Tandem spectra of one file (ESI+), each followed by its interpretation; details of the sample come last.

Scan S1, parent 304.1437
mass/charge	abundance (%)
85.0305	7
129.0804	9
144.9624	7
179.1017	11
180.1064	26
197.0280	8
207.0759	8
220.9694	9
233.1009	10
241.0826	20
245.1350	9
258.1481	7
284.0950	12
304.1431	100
No formula scored well. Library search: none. Elutes at 3.0 min.

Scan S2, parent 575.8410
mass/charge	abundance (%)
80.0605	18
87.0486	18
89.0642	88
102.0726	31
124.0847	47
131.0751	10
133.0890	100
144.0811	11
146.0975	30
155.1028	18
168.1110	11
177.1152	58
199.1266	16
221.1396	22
Fragments with one fitting formula: 146.0975 C10H12N+, 144.0811 C10H10N+. No formula scored well. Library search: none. Elutes at 4.3 min.

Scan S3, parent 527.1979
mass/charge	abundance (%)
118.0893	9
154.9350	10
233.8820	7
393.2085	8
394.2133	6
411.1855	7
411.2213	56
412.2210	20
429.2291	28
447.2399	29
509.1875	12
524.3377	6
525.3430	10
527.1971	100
Neutral losses: H2O to 509.1875, SO3 to 447.2399. No formula scored well. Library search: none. Elutes at 3.8 min.

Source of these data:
Organism or sample type: Homo sapiens
Instrument: impact
Material: feces
Clinical group: healthy
Method: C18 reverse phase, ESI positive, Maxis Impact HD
Extract: ethanol-water (9:1)
Time: day 18
Study: Malawi Legume Study
MassIVE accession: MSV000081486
